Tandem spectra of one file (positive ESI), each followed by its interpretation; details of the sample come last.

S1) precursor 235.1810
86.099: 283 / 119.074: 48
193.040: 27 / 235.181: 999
Ion formula probably C14H23N2O+. Retention 73 s.

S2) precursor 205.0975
146.057: 187 / 159.094: 97
170.056: 122 / 186.960: 25
187.001: 52 / 188.071: 999 C11H10NO2+ (loss of NH3)
189.074: 140 / 205.096: 374 C11H13N2O2+ (precursor)
Tentatively Tryptophan, NC(Cc1c[nH]c2ccccc12)C(=O)O (C11H12N2O2, [M+H]+). A better scan would help confirm this. (p = 0.70). Retention 95 s.
Ranked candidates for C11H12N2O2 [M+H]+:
- Tryptophan, NC(Cc1c[nH]c2ccccc12)C(=O)O: 0.70
- not listed: 0.30

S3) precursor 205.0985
119.068: 46 / 144.085: 106
146.065: 133 / 147.058: 61
159.089: 142 / 160.099: 29
161.004: 51 / 164.040: 72
170.059: 36 / 186.959: 52
188.005: 14 / 188.071: 999 C11H10NO2+ (loss of NH3)
189.074: 105 / 205.097: 622 C11H13N2O2+ (precursor)
Tentatively Tryptophan, NC(Cc1c[nH]c2ccccc12)C(=O)O or a related isomer (C11H12N2O2, [M+H]+). A better scan would help confirm this. (p = 0.58). Retention 100 s.
Ranked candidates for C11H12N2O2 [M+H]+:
- Tryptophan, NC(Cc1c[nH]c2ccccc12)C(=O)O: 0.37
- 2-(1H-indol-3-ylmethylamino)acetic acid, O=C(O)CNCc1c[nH]c2ccccc12: 0.08
- not listed: 0.55

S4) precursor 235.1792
86.097: 158 C5H12N+ (loss of C9H11NO) / 188.072: 42
209.070: 37 / 212.958: 23
219.208: 13 / 235.182: 999 C14H23N2O+ (precursor)
Likely formula C14H22N2O ([M+H]+, ion C14H23N2O+). (p = 0.81). Retention 96 s.

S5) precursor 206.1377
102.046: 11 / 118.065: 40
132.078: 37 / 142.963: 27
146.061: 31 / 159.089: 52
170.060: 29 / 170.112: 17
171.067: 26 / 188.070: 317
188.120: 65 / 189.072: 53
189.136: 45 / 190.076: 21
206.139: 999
Ion formula C9H20NO4+; adduct and structure open. Retention 77 s.

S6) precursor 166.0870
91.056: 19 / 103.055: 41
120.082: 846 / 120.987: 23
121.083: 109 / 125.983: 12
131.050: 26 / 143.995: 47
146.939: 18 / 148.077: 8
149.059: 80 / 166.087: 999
Ion formula probably C9H12NO2+. A better scan would help confirm this. Retention 51 s.

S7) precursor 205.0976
118.065: 48 C8H8N+ (loss of C3H5NO2) / 143.071: 37
144.079: 38 / 146.061: 133
163.047: 16 / 170.061: 17
181.008: 16 / 186.958: 14
187.099: 22 / 187.902: 12
188.071: 999 C11H10NO2+ (loss of NH3) / 189.072: 187
205.098: 409 C11H13N2O2+ (precursor)
Tentatively Tryptophan, NC(Cc1c[nH]c2ccccc12)C(=O)O (C11H12N2O2, [M+H]+). A better scan would help confirm this. (p = 0.69). Retention 104 s.
Ranked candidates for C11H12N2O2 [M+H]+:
- Tryptophan, NC(Cc1c[nH]c2ccccc12)C(=O)O: 0.69
- not listed: 0.31

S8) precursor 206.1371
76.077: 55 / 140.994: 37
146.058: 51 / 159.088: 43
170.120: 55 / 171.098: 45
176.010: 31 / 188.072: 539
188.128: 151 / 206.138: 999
Ion formula probably C9H20NO4+. A better scan would help confirm this. Retention 79 s.

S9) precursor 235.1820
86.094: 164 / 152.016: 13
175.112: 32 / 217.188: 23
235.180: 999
Ion formula probably C14H23N2O+. A better scan would help confirm this. Retention 122 s.

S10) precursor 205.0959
118.065: 35 / 120.065: 15
144.080: 32 / 146.059: 89 C9H8NO+ (loss of C2H5NO)
147.065: 12 / 151.070: 15
159.090: 33 / 170.059: 15
188.072: 999 C11H10NO2+ (loss of NH3) / 189.072: 156
205.097: 218 C11H13N2O2+ (precursor)
[M+H]+ of C11H12N2O2, probably Tryptophan, NC(Cc1c[nH]c2ccccc12)C(=O)O. (p = 0.83). Retention 107 s.
Ranked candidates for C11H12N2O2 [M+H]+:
- Tryptophan, NC(Cc1c[nH]c2ccccc12)C(=O)O: 0.83
- not listed: 0.17

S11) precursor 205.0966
103.052: 37 / 117.055: 17
132.079: 42 / 146.062: 102
159.081: 15 / 170.063: 34
176.007: 32 / 188.070: 999 C11H10NO2+ (loss of NH3)
189.075: 205 / 205.098: 143 C11H13N2O2+ (precursor)
[M+H]+ of C11H12N2O2, probably Tryptophan, NC(Cc1c[nH]c2ccccc12)C(=O)O. A better scan would help confirm this. (p = 0.70). Retention 101 s.
Ranked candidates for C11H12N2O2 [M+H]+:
- Tryptophan, NC(Cc1c[nH]c2ccccc12)C(=O)O: 0.70
- not listed: 0.30

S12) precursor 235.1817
86.097: 207 C5H12N+ (loss of C9H11NO) / 170.991: 27
235.181: 999 C14H23N2O+ (precursor)
Likely formula C14H22N2O ([M+H]+, ion C14H23N2O+). A better scan would help confirm this. (p = 0.78). Retention 87 s.

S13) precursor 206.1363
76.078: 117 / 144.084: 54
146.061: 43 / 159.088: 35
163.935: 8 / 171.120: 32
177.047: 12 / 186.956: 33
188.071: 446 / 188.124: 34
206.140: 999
Ion formula probably C9H20NO4+. Retention 78 s.

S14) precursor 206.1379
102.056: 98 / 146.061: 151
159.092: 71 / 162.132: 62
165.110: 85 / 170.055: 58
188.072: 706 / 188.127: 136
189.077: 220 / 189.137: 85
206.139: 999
Ion formula probably C9H20NO4+. Retention 77 s.

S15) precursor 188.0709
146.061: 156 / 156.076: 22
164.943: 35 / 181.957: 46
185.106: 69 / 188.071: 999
Ion formula probably C11H10NO2+. Retention 105 s.

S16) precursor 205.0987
91.059: 16 / 125.060: 30
142.066: 13 / 144.092: 13
146.061: 98 C9H8NO+ (loss of C2H5NO) / 147.064: 42
158.083: 13 / 159.089: 33
160.097: 20 / 170.060: 45 C11H8NO+ (loss of H2O + NH3)
188.070: 999 C11H10NO2+ (loss of NH3) / 188.104: 20
189.075: 167 / 203.070: 22
205.098: 288 C11H13N2O2+ (precursor)
[M+H]+ of C11H12N2O2, probably Tryptophan, NC(Cc1c[nH]c2ccccc12)C(=O)O. Likely class: Indoles and derivatives. (p = 0.82). Retention 105 s.
Ranked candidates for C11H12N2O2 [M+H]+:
- Tryptophan, NC(Cc1c[nH]c2ccccc12)C(=O)O: 0.82
- not listed: 0.18

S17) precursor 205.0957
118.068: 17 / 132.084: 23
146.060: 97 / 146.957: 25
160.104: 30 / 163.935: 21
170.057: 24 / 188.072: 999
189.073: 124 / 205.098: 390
Ion formula probably C11H13N2O2+. A better scan would help confirm this. Retention 102 s.

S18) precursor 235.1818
86.096: 130 C5H12N+ (loss of C9H11NO) / 99.988: 33
125.028: 47 / 126.844: 21
235.181: 999 C14H23N2O+ (precursor)
Ion formula probably C14H23N2O+. (p = 0.53). Retention 115 s.

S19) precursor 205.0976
144.077: 39 / 146.062: 135
147.064: 27 / 159.092: 24
188.071: 999 C11H10NO2+ (loss of NH3) / 189.071: 42
205.097: 370 C11H13N2O2+ (precursor)
[M+H]+ of C11H12N2O2, probably Tryptophan, NC(Cc1c[nH]c2ccccc12)C(=O)O. Likely class: Indoles and derivatives. (p = 0.83). Retention 104 s.
Ranked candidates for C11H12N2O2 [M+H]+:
- Tryptophan, NC(Cc1c[nH]c2ccccc12)C(=O)O: 0.83
- not listed: 0.17

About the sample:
Source: Homo sapiens
MS platform: maXis
Preparation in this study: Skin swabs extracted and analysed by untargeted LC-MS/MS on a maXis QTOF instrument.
Material: skin swab
Clinical group: psoriasis
Title: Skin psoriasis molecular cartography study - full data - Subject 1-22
Tags: Skin, Psoriasis
MassIVE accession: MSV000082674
